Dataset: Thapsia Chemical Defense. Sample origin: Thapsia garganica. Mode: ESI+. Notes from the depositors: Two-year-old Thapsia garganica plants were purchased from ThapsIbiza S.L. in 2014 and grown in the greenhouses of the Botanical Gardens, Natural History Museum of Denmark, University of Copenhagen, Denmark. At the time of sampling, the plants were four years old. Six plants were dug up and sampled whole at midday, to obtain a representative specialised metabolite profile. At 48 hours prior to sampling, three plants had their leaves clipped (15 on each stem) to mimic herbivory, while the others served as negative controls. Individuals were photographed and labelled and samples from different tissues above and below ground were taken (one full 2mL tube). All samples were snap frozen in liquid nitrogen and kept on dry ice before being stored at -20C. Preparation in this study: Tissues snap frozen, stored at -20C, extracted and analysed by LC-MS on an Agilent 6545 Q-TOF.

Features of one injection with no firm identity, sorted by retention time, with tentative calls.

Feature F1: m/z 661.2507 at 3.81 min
#1 414.1706;112 <C26H24NO4+>
#2 428.1837;68
#3 442.2007;152 <C28H28NO4+>
#4 443.2076;188
#5 458.1580;78
#6 469.1875;133
#7 470.1915;48
#8 487.1964;229
#9 488.2023;63
#10 513.1767;156
#11 525.2130;190
#12 526.2171;71
#13 530.2519;242 <C32H36NO6+ loss of C2HN3O4>
#14 543.2228;251
#15 557.2390;813
#16 558.2415;308
#17 574.2422;999
#18 575.2462;65
#19 600.2179;49
#20 601.2307;60 <C32H33N4O8+ loss of C2H4O2>
#21 615.2448;397 <C33H35N4O8+ loss of CH2O2>
#22 643.2388;76 <C34H35N4O9+ loss of H2O>
-> Ion formula probably C34H37N4O10+. Class: Tetrapyrroles and derivatives.
Structure candidates for C34H36N4O10 [M+H]+, most likely first: Cc1c2[nH]c(c1CCC(=O)O)C=c1[nH]c(c(C)c1CCC(=O)O)=CC1=C(O)C(C)(CC(=O)O)C(=CC3=NC(=C2)C(C)(CC(=O)O)C3=O)N1: 0.49; other: 0.51

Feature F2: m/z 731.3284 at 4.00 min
#1 400.1640;95 <C24H22N3O3+>
#2 428.1589;118 <C25H22N3O4+>
#3 493.2253;109
#4 515.2083;185 <C31H31O7+>
#5 516.2130;202 <C29H30N3O6+>
#6 520.2460;119
#7 533.2162;102 <C31H33O8+ loss of C8H14N4O2>
#8 537.2470;154
#9 543.2027;107 <C32H31O8+ loss of C7H16N4O2>
#10 547.2322;207 <C32H35O8+ loss of C7H12N4O2>
#11 548.2382;263
#12 565.2445;199
#13 575.2281;246 <C33H35O9+ loss of C6H12N4O>
#14 579.2589;257
#15 580.2677;999
#16 593.2397;98
#17 603.2230;193 <C34H35O10+ loss of C5H12N4>
#18 607.2549;172
#19 635.2485;693 <C36H35N4O7+ loss of C3H12O3>
#20 636.2554;124
#21 667.2737;207 <C37H39N4O8+ loss of C2H8O2>
#22 668.2826;138
-> Ion C39H47N4O10+, likely [M+H]+ of C39H46N4O10; structure open. A better scan would help confirm this.

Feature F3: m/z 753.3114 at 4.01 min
#1 689.2573;213
#2 721.2854;999 <C38H42N4NaO9+ loss of CH4O>
#3 722.2888;89
#4 753.3113;685 <C39H46N4NaO10+ (precursor)>
-> Ion C39H46N4NaO10+, likely [M+Na]+ of C39H46N4O10; structure open. This ion alone may not settle the call.

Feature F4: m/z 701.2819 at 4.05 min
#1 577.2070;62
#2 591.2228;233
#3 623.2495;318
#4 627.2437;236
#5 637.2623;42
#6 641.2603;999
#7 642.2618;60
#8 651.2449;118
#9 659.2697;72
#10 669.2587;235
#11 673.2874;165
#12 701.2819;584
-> Precursor loses CO to 673.2874, C2H4O2 to 641.2603. Tentative formulas, best first: C37H41N4O10+, score 0.09.

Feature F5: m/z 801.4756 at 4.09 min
#1 43.0172;9 <C2H3O+>
#2 73.0271;7 <C3H5O2+>
#3 91.0532;7 <C7H7+>
#4 93.0697;8 <C7H9+>
#5 97.0278;7 <C5H5O2+>
#6 133.1008;7 <C10H13+>
#7 147.1150;7
#8 305.1738;31
#9 439.1979;11 <C22H31O9+>
#10 453.2091;8
#11 491.2603;14
#12 519.2922;117
#13 523.2510;151
#14 591.3137;7
#15 634.3699;7
#16 639.4216;23 <C37H60NaO7+ loss of C6H10O5>
#17 640.4224;6
#18 703.4057;9
#19 801.4761;999 <C43H70NaO12+ (precursor)>
-> Ion formula probably C43H70NaO12+.

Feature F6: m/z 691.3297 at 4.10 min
#1 40.9601;42
#2 111.0426;40 <C6H7O2+>
#3 127.1102;40
#4 179.1424;40 <C12H19O+>
#5 211.0726;181 <C12H12NaO2+>
#6 255.0987;276 <C14H16NaO3+>
#7 259.0921;54 <C13H16NaO4+>
#8 273.1494;55 <C17H21O3+>
#9 281.1722;41
#10 299.0872;83 <C15H16NaO5+>
#11 369.1321;55
#12 387.1411;999
#13 491.2408;43
#14 513.2452;41 <C27H38NaO8+ loss of C7H14O5>
#15 529.3899;104
#16 531.2534;479 <C27H40NaO9+ loss of C7H12O4>
#17 543.2585;60 <C28H40NaO9+ loss of C6H12O4>
#18 631.3082;927 <C32H48NaO11+ loss of C2H4O2>
#19 632.3088;64
#20 659.2719;74
#21 673.4301;116
#22 691.3256;192 <C34H52NaO13+ (precursor)>
-> [M+Na]+ of C34H52O13; best candidate, uncertain: CC=C(C)C(=O)OC1C(C)=C2C(C1OC(=O)CCCCCCC)C(C)(OC(C)=O)CC(OC(=O)CCC)C(O)(C(C)(O)C(=O)O)C2O.
Structure candidates for C34H52O13 [M+Na]+, most likely first: CC=C(C)C(=O)OC1C(C)=C2C(C1OC(=O)CCCCCCC)C(C)(OC(C)=O)CC(OC(=O)CCC)C(O)(C(C)(O)C(=O)O)C2O: 0.62; other: 0.38

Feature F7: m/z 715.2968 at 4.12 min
#1 75.0434;50 <C3H7O2+>
#2 533.2174;62
#3 535.1985;47
#4 535.2294;46
#5 537.2446;116
#6 547.2327;66
#7 549.2167;57
#8 553.2428;57 <C32H33N4O5+ loss of C6H10O5>
#9 563.2268;85
#10 565.2449;62
#11 579.2606;128
#12 581.2387;999
#13 582.2402;80
#14 591.2230;42 <C33H35O10+ loss of C5H8N4>
#15 596.2620;454
#16 597.2651;100
#17 609.2319;83 <C34H33N4O7+ loss of C4H10O3>
#18 623.2505;84 <C35H35N4O7+ loss of C3H8O3>
#19 624.2591;74 <C37H38NO8+ loss of CH5N3O2>
#20 639.2791;122 <C36H39N4O7+ loss of C2H4O3>
#21 665.2584;208 <C37H37N4O8+ loss of CH6O2>
#22 683.2694;68 <C37H39N4O9+ loss of CH4O>
-> Ion C38H43N4O10+, likely [M+H]+ of C38H42N4O10; structure open.
Structure candidates for C38H42N4O10 [M+H]+, most likely first: COC(=O)CCc1c(C)c2cc3nc(cc4nc(cc5[nH]c(cc1[nH]2)c(CCC(=O)OC)c5C)C(C)(CC(=O)OC)C4=O)C(C)(CC(=O)OC)C3=O: 0.15; COC(=O)CCc1c(CC(=O)OC)c2cc3nc(cc4nc(cc5[nH]c(cc1[nH]2)c(CCC(=O)OC)c5CC(=O)OC)C(C)(C)C4=O)C(C)(C)C3=O: 0.05; COC(=O)CCc1c(CC(=O)OC)c2cc3nc(cc4nc(cc5[nH]c(cc1[nH]2)c(CCC(=O)OC)c5CC(=O)OC)C(C)(C)C4=O)C(=O)C3(C)C: 0.05; other: 0.75

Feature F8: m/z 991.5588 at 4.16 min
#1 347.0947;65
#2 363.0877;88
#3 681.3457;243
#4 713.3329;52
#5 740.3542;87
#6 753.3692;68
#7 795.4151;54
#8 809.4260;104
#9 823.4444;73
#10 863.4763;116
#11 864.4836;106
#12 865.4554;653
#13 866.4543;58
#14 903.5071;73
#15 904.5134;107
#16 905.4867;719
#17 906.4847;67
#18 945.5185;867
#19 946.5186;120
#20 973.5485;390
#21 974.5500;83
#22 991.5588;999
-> Precursor loses H2O to 973.5485, C2H6O to 945.5185.

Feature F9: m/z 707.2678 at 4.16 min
#1 377.0742;66
#2 543.2344;48
#3 597.2103;66
#4 601.2429;75
#5 602.2501;999
#6 603.2538;49
#7 614.2140;47
#8 629.2369;240
#9 630.2399;51
#10 645.2656;42 <C36H38N4NaO6+ loss of CH2O3>
#11 657.2321;121
#12 661.2639;54 <C36H38N4NaO7+ loss of CH2O2>
#13 675.2344;46
#14 689.2602;125 <C37H38N4NaO8+ loss of H2O>
-> Ion C37H40N4NaO9+, likely [M+Na]+ of C37H40N4O9; structure open. Class: Tetrapyrroles and derivatives. This ion alone may not settle the call.

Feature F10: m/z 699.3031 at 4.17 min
#1 134.0589;211 <C8H8NO+>
#2 251.0967;165 <C7H15N4O6+>
#3 476.1447;222
#4 505.2234;196
#5 515.2040;205
#6 533.2189;207
#7 537.2120;209
#8 547.2328;530
#9 548.2389;293
#10 565.2421;292
#11 575.2257;396 <C33H35O9+ loss of C5H8N4>
#12 579.2585;203
#13 589.2432;276
#14 607.2599;274 <C33H39N2O9+ loss of C5H4N2>
#15 608.2557;170 <C32H38N3O9+ loss of C6H5N>
#16 617.2383;294 <C36H33N4O6+ loss of C2H10O3>
#17 625.2643;245 <C35H37N4O7+ loss of C3H6O2>
#18 635.2498;560 <C36H35N4O7+ loss of C2H8O2>
#19 639.2825;614 <C36H39N4O7+ loss of C2H4O2>
#20 667.2764;999 <C37H39N4O8+ loss of CH4O>
#21 668.2774;183
#22 669.2537;172 <C36H37N4O9+ loss of C2H6>
-> Ion C38H43N4O9+, likely [M+H]+ of C38H42N4O9; structure open. Class: Tetrapyrroles and derivatives.
Structure candidates for C38H42N4O9 [M+H]+, most likely first: COC(=O)CCC1=C(CC(=O)OC)c2cc3[nH]c(cc4nc(cc5[nH]c(cc1n2)c(CCC(=O)OC)c5CC(=O)OC)C(C)(C)C4=O)c(C)c3C: 0.13; COC(=O)CCC1=C(CC(=O)OC)c2cc3[nH]c(cc4nc(cc5[nH]c(cc1n2)c(CCC(=O)OC)c5CC(=O)OC)C(=O)C4(C)C)c(C)c3C: 0.07; other: 0.80

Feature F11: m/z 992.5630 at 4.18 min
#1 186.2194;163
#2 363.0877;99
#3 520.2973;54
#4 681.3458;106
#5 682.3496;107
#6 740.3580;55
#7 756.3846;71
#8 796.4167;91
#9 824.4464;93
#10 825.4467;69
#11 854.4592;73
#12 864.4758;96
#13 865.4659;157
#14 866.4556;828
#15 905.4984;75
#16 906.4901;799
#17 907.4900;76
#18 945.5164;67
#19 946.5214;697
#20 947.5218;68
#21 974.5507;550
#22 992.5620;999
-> Precursor loses H2O to 974.5507, C2H6O to 946.5214.

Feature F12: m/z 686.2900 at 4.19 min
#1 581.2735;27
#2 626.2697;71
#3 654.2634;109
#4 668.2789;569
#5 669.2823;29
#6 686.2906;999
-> Ion C37H41N4O9+, likely [M+H]+ of C37H40N4O9; structure open. What was isolated is the M+1 isotope of that ion.

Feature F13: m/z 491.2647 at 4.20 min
#1 57.0694;567 <C4H9+>
#2 127.1113;338 <C8H15O+>
#3 143.0853;999 <C11H11+>
#4 147.0803;108 <C10H11O+>
#5 160.0874;388 <C11H12O+•>
#6 161.0960;443 <C11H13O+>
#7 169.0638;115 <C12H9O+>
#8 171.0797;324 <C12H11O+>
#9 172.0883;103 <C12H12O+•>
#10 173.0968;193 <C12H13O+>
#11 187.0758;183 <C12H11O2+>
#12 189.0903;711 <C12H13O2+>
#13 199.0746;400 <C13H11O2+>
#14 203.1044;120
#15 205.0851;289 <C12H13O3+>
#16 213.0914;191 <C14H13O2+>
#17 215.1068;283 <C14H15O2+>
#18 217.0857;520 <C13H13O3+>
#19 231.1008;519 <C14H15O3+>
#20 251.0909;321 <C13H15O5+>
#21 259.0970;495 <C15H15O4+>
#22 277.1066;318 <C15H17O5+>
-> Ion C27H39O8+, likely [M+H]+ of C27H38O8; structure open. A better scan would help confirm this.

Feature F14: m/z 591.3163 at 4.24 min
#1 55.0539;90 <C4H7+>
#2 83.0492;999 <C5H7O+>
#3 127.1111;65 <C8H15O+>
#4 143.0852;252 <C11H11+>
#5 171.0804;63 <C12H11O+>
#6 189.0904;79 <C12H13O2+>
#7 213.0903;79 <C14H13O2+>
#8 215.1069;86 <C14H15O2+>
#9 231.1010;306 <C14H15O3+>
#10 249.1116;87 <C14H17O4+>
#11 259.0964;330 <C15H15O4+>
#12 271.1326;56 <C17H19O3+>
#13 277.1066;77 <C15H17O5+>
#14 319.1537;194 <C18H23O5+>
#15 337.1646;119 <C18H25O6+>
#16 347.1471;108 <C19H23O6+>
#17 359.1483;227 <C20H23O6+>
#18 365.1578;84 <C19H25O7+>
#19 447.2008;484 <C24H31O8+ loss of C8H16O2>
#20 448.2055;67
#21 465.2115;333 <C24H33O9+ loss of C8H14O>
#22 491.2630;160 <C27H39O8+ loss of C5H8O2>
-> Ion formula probably C32H47O10+.

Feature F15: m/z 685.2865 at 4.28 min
#1 253.1334;240 <C16H17N2O+>
#2 267.1493;214 <C17H19N2O+>
#3 507.2384;362
#4 515.2068;503 <C31H31O7+ loss of C6H10N4O2>
#5 516.2134;420
#6 517.2220;432
#7 519.2044;370
#8 521.2191;282
#9 533.2188;823
#10 547.2330;204
#11 551.2264;320
#12 559.2335;212
#13 561.2122;320 <C32H33O9+ loss of C5H8N4>
#14 565.2440;288
#15 566.2521;999
#16 575.2276;407
#17 579.2245;601 <C33H31N4O6+ loss of C4H10O3>
#18 580.2695;630 <C36H38NO6+ loss of CH3N3O3>
#19 593.2406;328 <C34H33N4O6+ loss of C3H8O3>
#20 594.2469;412
#21 611.2523;285 <C34H35N4O7+ loss of C3H6O2>
#22 653.2593;616 <C36H37N4O8+ loss of CH4O>
-> Ion formula probably C37H41N4O9+. A better scan would help confirm this.
